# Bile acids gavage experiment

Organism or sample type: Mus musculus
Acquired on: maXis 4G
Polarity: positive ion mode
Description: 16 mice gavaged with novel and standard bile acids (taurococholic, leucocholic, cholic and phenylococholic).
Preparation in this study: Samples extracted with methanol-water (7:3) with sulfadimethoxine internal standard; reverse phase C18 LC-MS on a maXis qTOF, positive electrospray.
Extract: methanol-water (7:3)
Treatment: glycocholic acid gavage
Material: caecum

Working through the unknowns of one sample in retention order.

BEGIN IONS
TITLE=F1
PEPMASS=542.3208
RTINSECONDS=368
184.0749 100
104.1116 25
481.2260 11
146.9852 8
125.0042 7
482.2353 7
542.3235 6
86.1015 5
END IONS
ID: Ion formula C28H49NO7P+; adduct and structure open. This scan alone may not settle the call.

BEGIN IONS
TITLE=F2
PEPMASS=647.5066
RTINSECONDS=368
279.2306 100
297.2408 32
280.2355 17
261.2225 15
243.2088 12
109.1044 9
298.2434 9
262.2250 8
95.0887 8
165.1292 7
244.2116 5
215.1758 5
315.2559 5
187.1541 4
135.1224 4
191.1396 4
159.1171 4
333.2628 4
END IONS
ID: Tentative composition C36H71O9+. This scan alone may not settle the call.

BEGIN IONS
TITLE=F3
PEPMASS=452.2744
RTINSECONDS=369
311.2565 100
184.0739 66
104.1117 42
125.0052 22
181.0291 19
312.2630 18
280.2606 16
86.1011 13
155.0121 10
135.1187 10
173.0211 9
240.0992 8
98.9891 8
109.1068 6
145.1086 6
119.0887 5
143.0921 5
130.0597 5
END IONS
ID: Ion formula C21H43NO7P+; adduct and structure open.

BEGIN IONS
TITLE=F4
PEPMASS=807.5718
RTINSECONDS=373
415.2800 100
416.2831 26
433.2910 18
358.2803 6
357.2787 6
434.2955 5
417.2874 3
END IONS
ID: Ion formula C48H80NaO8+; adduct and structure open. This scan alone may not settle the call.

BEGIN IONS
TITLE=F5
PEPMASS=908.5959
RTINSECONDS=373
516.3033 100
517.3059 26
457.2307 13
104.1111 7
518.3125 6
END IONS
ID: Tentative composition C50H87NO11P+. This scan alone may not settle the call.

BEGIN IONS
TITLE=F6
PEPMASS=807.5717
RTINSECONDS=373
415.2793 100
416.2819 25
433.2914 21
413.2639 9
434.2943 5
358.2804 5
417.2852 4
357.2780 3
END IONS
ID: Ion formula C48H80NaO8+; adduct and structure open. This scan alone may not settle the call.

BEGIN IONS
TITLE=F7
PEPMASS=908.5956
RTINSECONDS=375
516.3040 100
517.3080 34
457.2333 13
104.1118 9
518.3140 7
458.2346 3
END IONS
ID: Tentative composition C50H87NO11P+. This scan alone may not settle the call.

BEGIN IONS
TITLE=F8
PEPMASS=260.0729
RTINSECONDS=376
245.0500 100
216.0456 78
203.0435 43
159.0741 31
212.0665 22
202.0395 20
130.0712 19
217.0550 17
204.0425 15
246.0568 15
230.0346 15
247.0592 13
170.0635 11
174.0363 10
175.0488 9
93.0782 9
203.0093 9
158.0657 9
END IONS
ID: Tentative composition C14H14NO2S+. This scan alone may not settle the call.

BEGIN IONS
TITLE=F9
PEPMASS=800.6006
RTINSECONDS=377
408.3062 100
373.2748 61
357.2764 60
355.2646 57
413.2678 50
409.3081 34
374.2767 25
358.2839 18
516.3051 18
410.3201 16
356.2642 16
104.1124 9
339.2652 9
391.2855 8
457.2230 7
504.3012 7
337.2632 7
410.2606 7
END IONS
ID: Tentative composition C48H82NO8+. Another ion of the same compound would help confirm this.

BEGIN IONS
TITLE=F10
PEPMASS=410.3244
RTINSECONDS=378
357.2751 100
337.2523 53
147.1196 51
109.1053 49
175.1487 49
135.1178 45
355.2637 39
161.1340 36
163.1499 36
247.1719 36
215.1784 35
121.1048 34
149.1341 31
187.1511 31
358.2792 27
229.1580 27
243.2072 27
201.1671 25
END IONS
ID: Ion formula C24H44NO4+; adduct and structure open. This scan alone may not settle the call. Much of the strong signal is not assigned to this ion.

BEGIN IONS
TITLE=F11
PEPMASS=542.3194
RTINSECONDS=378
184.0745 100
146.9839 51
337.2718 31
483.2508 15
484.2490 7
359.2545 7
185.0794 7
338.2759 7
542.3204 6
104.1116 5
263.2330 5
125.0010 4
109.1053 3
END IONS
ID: Tentative composition C26H50NNaO7P+. Class: Glycerophospholipids.
Peaks: 146.9839 C4H4O4P+; 337.2718 C19H38NaO3+; 359.2545 C21H36NaO3+; 483.2508 C23H41NaO7P+ (loss of C3H9N); 542.3204 precursor

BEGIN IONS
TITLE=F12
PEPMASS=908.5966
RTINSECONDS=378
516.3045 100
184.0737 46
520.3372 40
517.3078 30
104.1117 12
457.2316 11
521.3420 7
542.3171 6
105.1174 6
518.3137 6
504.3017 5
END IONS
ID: Tentative composition C50H87NO11P+.
Possible structures for C50H86NO11P [M+H]+ (probability): CCC=CCC=CCC=CCC=CCC(O)C(O)CCCC(=O)OCC(COP(=O)([O-])OCC[N+](C)(C)C)OC(=O)CCCCCCCCCCc1oc(CCCCC)c(C)c1C, p=0.06; CCCCCC=CCC(O)C=CC=CC=CC(O)CCCC(=O)OCC(COP(=O)([O-])OCC[N+](C)(C)C)OC(=O)CCCCCCCCCCc1oc(CCCCC)c(C)c1C, p=0.04; CCCCCc1oc(CCCCCCCCCCC(=O)OCC(COP(=O)([O-])OCC[N+](C)(C)C)OC(=O)CCCC(O)C=CC=CCC=CC=CC(O)CCCCC)c(C)c1C, p=0.03; CCCCCc1oc(CCCCCCCCCCC(=O)OC(COC(=O)CCCC(O)C=CC=CCC=CC=CC(O)CCCCC)COP(=O)([O-])OCC[N+](C)(C)C)c(C)c1C, p=0.03; other, p=0.84
Peaks: 184.0737 C5H15NO4P+

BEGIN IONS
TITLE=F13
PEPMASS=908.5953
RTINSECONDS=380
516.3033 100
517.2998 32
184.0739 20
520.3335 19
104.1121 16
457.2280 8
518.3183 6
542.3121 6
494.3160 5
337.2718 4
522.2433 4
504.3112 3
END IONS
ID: Tentative composition C50H87NO11P+. This scan alone may not settle the call.

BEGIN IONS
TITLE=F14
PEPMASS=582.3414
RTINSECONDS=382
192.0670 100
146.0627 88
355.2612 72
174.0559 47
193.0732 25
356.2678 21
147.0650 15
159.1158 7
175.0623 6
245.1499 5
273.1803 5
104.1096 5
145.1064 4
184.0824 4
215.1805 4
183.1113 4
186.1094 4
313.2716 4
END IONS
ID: Ion formula C34H48NO7+; adduct and structure open. This scan alone may not settle the call.

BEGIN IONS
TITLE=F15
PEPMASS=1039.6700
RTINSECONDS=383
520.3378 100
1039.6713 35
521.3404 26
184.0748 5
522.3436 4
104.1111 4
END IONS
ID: Tentative composition C52H101N2O14P2+. Much of the strong signal is not assigned to this ion.
